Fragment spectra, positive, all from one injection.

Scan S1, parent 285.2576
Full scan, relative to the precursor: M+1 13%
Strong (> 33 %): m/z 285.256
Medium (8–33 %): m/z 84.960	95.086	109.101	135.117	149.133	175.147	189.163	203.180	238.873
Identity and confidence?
Fragments with one fitting formula: 149.133 C11H17+, 135.117 C10H15+, 109.101 C8H13+, 95.086 C7H11+. Elutes at 827 s. Collision energy 32.

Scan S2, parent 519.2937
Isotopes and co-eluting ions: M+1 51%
Strong (> 33 %): m/z 199.021 [C6H8NaO6+]	519.294 [precursor]
Medium (8–33 %): m/z 104.107	163.001 [C6H4NaO4+]	184.073 [C9H12O4+•]	217.033 [C6H10NaO7+]
Weak (≤ 8 %): m/z 80.948	86.096	181.012	343.262
What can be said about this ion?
Likely Pregnanediol glucuronide, CC(O)C1CCC2C3CCC4CC(OC5OC(C(=O)O)C(O)C(O)C5O)CCC4(C)C3CCC12C or a close isomer (C27H44O8, [M+Na]+). Likely class: Steroids and steroid derivatives. Elutes at 827 s. Collision energy 32.
Candidates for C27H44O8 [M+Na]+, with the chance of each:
  77% Pregnanediol glucuronide, CC(O)C1CCC2C3CCC4CC(OC5OC(C(=O)O)C(O)C(O)C5O)CCC4(C)C3CCC12C
  23% none of these

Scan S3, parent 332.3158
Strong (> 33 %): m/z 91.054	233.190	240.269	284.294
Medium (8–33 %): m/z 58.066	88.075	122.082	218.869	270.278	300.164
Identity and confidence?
Fragments with one fitting formula: 122.082 C4H12NO3+, 91.054 C7H7+, 88.075 C4H10NO+, 58.066 C3H8N+. Possible markers: 91.054 (benzyl or tropylium). The spectrum may be mixed. Elutes at 827 s. Collision energy 32.

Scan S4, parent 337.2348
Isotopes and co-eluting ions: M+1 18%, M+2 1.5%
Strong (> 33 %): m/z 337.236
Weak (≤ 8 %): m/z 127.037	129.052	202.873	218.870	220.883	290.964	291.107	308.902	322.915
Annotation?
Ion formula probably C18H34NaO4+. This ion alone may not settle the call. Elutes at 828 s. Collision energy 32.

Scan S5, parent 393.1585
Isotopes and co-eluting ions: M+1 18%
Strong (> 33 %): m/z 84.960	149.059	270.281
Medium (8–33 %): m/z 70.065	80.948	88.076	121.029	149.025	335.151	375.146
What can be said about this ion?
Fragments with one fitting formula: 88.076 C4H10NO+, 70.065 C4H8N+. Possible markers: 70.065 (proline immonium). Elutes at 828 s. Collision energy 32.

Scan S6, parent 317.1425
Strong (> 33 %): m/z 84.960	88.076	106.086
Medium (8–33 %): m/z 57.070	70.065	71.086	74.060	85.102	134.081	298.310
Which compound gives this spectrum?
Fragments with one fitting formula: 134.081 C5H12NO3+, 106.086 C4H12NO2+, 88.076 C4H10NO+, 85.102 C6H13+, 74.060 C3H8NO+, 71.086 C5H11+, 70.065 C4H8N+, 57.070 C4H9+. Possible markers: 70.065 (proline immonium). The spectrum may be mixed. Elutes at 829 s. Collision energy 32.

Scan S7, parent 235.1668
Strong (> 33 %): m/z 235.170 [precursor]
Medium (8–33 %): m/z 57.070 [C4H9+]	179.107 [C11H15O2+]
Weak (≤ 8 %): m/z 84.960	106.964	123.044 [C7H7O2+]	140.895	189.044	206.928	207.054
Best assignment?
C15H23O2+; most likely C15H22O2 as [M+H]+. No structure assigned. The spectrum may be mixed. Elutes at 829 s. Collision energy 32.

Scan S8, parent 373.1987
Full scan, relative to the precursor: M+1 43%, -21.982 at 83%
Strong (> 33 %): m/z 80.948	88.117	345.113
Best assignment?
Ion formula probably C20H30NaO5+. Elutes at 830 s. Collision energy 32.

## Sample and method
Organism: Homo sapiens
Mass spectrometer: Thermo Q Exactive HF-X Orbitrap
Sample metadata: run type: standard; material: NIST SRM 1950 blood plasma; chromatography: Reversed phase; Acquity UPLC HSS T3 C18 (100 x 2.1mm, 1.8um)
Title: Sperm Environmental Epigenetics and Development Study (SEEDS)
